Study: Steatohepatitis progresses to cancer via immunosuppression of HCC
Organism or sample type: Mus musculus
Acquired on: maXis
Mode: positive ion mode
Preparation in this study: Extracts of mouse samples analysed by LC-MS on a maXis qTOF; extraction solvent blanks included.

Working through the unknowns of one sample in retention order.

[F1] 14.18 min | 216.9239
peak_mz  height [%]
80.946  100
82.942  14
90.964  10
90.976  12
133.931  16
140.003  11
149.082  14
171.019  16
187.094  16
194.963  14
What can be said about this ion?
Reads as salt cluster ion (C2H2O4ClNa4+). A better scan would help confirm this. Estimated probability 0.95.

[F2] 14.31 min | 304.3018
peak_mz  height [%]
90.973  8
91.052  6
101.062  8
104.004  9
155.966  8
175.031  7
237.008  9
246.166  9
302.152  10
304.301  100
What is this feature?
Best ion formula, uncertain: C21H38N+. A better scan would help confirm this.

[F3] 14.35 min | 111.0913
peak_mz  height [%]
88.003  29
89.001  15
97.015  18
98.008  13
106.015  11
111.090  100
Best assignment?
Best ion formula, uncertain: C6H11N2+.

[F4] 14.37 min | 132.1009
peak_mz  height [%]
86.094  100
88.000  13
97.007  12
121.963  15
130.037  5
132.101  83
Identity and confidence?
Best ion formula, uncertain: C6H14NO2+. A better scan would help confirm this.

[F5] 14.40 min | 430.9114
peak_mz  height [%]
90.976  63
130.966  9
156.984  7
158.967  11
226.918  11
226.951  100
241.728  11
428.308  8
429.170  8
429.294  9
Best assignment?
Reads as inorganic or metal-containing ion. Estimated probability 0.80.

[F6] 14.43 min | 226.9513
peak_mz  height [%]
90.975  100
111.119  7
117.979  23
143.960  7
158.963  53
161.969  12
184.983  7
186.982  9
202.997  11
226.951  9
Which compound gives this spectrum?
Reads as inorganic or metal-containing ion. Estimated probability 0.80.

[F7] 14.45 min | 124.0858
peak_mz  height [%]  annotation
83.061  1  C4H7N2+
107.938  1
124.086  100  precursor
Best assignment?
Composition C6H10N3+; not identified further. A better scan would help confirm this. Estimated probability 0.98.

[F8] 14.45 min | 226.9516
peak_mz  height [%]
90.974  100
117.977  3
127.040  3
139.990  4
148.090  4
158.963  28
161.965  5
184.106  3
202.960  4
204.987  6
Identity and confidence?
Reads as salt cluster ion (C3HO4F3Na3+). A better scan would help confirm this. Estimated probability 0.95.

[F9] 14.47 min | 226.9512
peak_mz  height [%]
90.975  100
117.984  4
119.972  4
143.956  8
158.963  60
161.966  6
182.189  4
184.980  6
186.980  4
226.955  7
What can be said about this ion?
Reads as salt cluster ion (C3HO4F3Na3+). A better scan would help confirm this. Estimated probability 0.95.

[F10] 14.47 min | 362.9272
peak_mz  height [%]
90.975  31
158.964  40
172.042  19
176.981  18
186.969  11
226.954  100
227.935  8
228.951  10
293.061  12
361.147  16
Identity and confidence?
Reads as inorganic or metal-containing ion. A better scan would help confirm this. Estimated probability 0.78.

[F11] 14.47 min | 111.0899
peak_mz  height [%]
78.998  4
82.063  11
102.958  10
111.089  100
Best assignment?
Best ion formula, uncertain: C4H12N2Na+.

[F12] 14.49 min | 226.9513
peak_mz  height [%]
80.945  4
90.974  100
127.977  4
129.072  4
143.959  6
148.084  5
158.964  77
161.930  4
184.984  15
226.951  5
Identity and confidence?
Reads as salt cluster ion (C3HO4F3Na3+). Estimated probability 0.97.

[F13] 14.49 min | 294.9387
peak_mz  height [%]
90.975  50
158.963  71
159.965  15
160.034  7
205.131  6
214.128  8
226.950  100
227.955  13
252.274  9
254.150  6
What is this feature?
Reads as salt cluster ion (C4O4F6Na3+). Estimated probability 0.97.

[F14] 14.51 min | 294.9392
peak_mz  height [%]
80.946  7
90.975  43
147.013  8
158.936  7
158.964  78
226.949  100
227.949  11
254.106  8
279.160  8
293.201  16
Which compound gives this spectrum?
Reads as salt cluster ion (C4O4F6Na3+). Estimated probability 0.97.

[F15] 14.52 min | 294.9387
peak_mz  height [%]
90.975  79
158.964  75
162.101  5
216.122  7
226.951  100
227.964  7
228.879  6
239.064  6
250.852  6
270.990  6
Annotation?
Reads as inorganic or metal-containing ion. Estimated probability 0.80.

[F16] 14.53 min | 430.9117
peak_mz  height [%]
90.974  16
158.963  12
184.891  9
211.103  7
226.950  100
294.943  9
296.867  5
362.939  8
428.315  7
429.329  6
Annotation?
Reads as inorganic or metal-containing ion. Estimated probability 0.80.

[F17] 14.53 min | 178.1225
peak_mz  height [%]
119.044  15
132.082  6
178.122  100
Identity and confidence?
Composition C11H16NO+; not identified further. A better scan would help confirm this.

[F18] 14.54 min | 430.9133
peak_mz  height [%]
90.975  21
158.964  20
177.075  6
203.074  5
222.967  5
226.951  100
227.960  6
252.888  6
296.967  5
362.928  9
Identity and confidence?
Reads as inorganic or metal-containing ion. Estimated probability 0.80.

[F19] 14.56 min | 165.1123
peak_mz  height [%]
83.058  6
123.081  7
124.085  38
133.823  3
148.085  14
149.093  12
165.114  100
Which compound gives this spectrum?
Best ion formula, uncertain: C8H13N4+. A better scan would help confirm this.

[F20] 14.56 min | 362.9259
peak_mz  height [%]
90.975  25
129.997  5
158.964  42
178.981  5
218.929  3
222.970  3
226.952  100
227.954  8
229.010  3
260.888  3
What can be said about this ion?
Reads as inorganic or metal-containing ion. Estimated probability 0.80.

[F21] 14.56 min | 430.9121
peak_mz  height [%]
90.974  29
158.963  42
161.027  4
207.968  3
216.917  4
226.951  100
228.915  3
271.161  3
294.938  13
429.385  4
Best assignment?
Reads as inorganic or metal-containing ion. Estimated probability 0.80.

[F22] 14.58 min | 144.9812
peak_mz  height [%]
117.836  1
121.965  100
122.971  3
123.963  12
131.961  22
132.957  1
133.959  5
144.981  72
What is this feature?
Reads as inorganic or metal-containing ion. Estimated probability 0.80.

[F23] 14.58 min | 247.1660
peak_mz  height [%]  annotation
80.946  10
124.086  100  C6H10N3+
148.086  6  C8H10N3+
176.119  4  C10H14N3+
188.118  6  C11H14N3+
189.109  6
190.120  6
191.100  7
205.006  5
247.167  44  precursor
Identity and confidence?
Best ion formula, uncertain: C12H19N6+. A better scan would help confirm this. Estimated probability 0.90.

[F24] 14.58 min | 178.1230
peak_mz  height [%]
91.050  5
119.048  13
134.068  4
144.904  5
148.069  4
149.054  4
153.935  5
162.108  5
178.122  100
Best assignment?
Best ion formula, uncertain: C11H16NO+.

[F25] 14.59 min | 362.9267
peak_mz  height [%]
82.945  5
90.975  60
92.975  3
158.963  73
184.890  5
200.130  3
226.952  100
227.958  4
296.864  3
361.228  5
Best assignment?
Reads as inorganic or metal-containing ion. Estimated probability 0.80.

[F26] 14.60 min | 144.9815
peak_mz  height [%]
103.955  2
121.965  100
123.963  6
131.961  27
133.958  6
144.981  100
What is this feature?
Reads as inorganic or metal-containing ion. Estimated probability 0.80.

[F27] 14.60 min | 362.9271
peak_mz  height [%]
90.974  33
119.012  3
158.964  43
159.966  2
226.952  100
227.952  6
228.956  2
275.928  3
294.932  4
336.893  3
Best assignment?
Reads as inorganic or metal-containing ion. Estimated probability 0.80.

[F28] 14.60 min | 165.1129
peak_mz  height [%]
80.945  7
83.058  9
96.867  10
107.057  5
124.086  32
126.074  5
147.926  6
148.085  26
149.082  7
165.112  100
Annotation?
Composition C8H13N4+; not identified further. A better scan would help confirm this.

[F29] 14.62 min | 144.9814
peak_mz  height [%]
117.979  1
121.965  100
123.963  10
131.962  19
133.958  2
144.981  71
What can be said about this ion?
Reads as inorganic or metal-containing ion. Estimated probability 0.80.

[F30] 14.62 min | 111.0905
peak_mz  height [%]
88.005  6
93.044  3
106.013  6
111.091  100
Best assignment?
Best ion formula, uncertain: C6H11N2+. A better scan would help confirm this.
